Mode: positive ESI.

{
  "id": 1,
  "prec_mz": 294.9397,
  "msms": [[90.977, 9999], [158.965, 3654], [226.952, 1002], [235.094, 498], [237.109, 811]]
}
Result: Likely inorganic or metal-containing ion. It comes off at 12.0 min.

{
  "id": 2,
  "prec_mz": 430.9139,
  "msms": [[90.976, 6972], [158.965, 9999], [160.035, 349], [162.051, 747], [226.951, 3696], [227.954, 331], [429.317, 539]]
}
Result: Likely salt cluster ion: C6H6O12Na7+. It comes off at 11.2 min.

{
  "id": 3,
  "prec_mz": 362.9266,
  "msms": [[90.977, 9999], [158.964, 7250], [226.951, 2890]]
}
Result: Likely salt cluster ion: C5H5O10Na6+. It comes off at 12.4 min.

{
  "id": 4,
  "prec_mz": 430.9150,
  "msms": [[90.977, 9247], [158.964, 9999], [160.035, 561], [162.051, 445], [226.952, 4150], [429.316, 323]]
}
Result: Likely salt cluster ion: C6H6O12Na7+. It comes off at 11.8 min.

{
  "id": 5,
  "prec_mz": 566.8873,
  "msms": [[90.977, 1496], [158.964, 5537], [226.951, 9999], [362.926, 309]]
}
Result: Likely inorganic or metal-containing ion. It comes off at 12.4 min.

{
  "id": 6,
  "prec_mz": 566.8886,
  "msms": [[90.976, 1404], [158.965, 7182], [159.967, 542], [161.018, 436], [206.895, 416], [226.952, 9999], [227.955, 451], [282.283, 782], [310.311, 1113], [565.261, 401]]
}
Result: Likely inorganic or metal-containing ion. It comes off at 10.8 min.

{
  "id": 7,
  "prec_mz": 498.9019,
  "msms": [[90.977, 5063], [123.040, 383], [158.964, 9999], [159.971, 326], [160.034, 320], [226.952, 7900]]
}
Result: Likely salt cluster ion: C7H3O10F6Na6+. It comes off at 11.7 min.

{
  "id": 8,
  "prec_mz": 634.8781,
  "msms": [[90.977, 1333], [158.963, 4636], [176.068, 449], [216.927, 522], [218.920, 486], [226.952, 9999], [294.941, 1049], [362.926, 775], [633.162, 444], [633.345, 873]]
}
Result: Likely inorganic or metal-containing ion. It comes off at 10.9 min.

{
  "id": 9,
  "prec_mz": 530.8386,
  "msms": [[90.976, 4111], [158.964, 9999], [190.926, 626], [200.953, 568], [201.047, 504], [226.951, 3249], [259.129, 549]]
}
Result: Likely salt cluster ion: C5H9O12Cl2Na7K+. It comes off at 11.2 min.

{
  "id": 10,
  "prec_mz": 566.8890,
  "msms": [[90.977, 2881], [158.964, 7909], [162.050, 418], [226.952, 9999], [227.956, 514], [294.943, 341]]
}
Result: Likely inorganic or metal-containing ion. It comes off at 11.8 min.

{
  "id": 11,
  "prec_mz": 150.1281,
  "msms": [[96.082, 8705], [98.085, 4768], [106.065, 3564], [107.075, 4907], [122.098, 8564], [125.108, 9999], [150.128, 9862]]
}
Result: Ion formula C10H16N+; adduct and structure open. This scan alone may not settle the call. Much of the strong signal is not assigned to this ion. It comes off at 12.0 min.

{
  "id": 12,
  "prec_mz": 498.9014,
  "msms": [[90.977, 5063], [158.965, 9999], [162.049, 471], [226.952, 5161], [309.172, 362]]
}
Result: Likely salt cluster ion: C7H3O10F6Na6+. It comes off at 11.2 min.

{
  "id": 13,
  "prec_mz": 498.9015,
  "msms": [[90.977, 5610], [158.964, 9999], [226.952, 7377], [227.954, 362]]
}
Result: Likely salt cluster ion: C7H3O10F6Na6+. It comes off at 12.4 min.

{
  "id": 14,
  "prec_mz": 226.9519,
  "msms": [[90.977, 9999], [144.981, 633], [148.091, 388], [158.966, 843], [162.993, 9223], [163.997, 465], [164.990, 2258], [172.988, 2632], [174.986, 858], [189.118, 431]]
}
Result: Likely salt cluster ion: C3H3O6Na4+. It comes off at 12.4 min.

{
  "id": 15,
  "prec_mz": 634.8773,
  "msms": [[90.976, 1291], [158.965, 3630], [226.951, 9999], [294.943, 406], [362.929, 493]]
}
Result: Likely inorganic or metal-containing ion. It comes off at 12.2 min.

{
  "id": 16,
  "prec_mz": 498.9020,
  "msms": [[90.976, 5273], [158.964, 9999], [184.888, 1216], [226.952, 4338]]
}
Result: Likely salt cluster ion: C7H3O10F6Na6+. It comes off at 10.7 min.

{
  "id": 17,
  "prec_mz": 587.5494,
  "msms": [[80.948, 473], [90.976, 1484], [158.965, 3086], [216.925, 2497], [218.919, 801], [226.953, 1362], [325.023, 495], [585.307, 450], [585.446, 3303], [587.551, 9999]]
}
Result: Likely inorganic or metal-containing ion. It comes off at 11.0 min.

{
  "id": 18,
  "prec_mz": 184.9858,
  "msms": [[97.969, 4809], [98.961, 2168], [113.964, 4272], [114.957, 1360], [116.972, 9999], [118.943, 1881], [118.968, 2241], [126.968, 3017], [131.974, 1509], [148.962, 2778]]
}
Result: Likely inorganic or metal-containing ion. It comes off at 12.6 min.

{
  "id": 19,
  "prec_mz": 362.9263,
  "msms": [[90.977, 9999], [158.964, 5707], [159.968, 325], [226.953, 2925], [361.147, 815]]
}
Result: Likely salt cluster ion: C5H5O10Na6+. It comes off at 11.7 min.

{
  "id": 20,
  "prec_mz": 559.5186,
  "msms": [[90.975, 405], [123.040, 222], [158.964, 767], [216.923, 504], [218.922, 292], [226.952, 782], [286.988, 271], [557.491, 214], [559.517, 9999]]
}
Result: Likely inorganic or metal-containing ion. It comes off at 12.0 min.

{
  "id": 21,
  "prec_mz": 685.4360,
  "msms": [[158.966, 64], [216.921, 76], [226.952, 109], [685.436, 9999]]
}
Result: Ion formula C42H63NaO4P+; adduct and structure open. This ion alone may not settle the call. It comes off at 11.5 min.

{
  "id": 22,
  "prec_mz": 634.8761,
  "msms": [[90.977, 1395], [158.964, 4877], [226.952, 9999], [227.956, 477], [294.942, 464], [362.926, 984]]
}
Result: Likely inorganic or metal-containing ion. It comes off at 11.7 min.

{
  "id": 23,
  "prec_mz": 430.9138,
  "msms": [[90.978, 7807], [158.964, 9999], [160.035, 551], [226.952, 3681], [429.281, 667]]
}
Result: Likely salt cluster ion: C6H6O12Na7+. It comes off at 10.7 min.

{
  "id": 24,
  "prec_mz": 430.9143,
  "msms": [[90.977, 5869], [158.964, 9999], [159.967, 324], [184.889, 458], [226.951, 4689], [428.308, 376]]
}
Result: Likely salt cluster ion: C6H6O12Na7+. It comes off at 12.3 min.

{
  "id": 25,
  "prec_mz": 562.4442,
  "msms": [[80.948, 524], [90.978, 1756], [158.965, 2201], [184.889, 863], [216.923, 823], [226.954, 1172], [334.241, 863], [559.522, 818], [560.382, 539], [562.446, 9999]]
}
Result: Best ion formula, uncertain: C32H61NNaO5+. It comes off at 10.4 min.

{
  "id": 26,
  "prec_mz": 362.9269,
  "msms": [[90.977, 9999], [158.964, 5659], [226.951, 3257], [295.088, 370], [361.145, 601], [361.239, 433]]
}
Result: Likely inorganic or metal-containing ion. It comes off at 11.2 min.

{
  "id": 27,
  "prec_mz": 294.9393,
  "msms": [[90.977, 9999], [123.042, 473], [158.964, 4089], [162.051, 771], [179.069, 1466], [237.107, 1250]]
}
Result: Likely salt cluster ion: C4O4F6Na3+. It comes off at 11.5 min.

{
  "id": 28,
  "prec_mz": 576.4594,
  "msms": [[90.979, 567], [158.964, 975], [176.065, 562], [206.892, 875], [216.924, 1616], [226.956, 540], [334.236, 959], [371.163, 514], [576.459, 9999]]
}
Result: Best ion formula, uncertain: C33H63NNaO5+. This ion alone may not settle the call. It comes off at 10.6 min.

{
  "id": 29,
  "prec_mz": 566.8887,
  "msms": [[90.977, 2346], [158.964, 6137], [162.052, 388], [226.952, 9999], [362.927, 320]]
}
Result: Likely inorganic or metal-containing ion. It comes off at 11.3 min.

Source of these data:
Organism: Kyphosus
Mass spectrometer: maXis
Method: polar C18, ESI positive, DDA, maXis HD
Gut section: hindgut 3
Extract: 50% MeOH/H2O
Material: gut digesta
Data set: Fishgut Samples from Kona June 2019
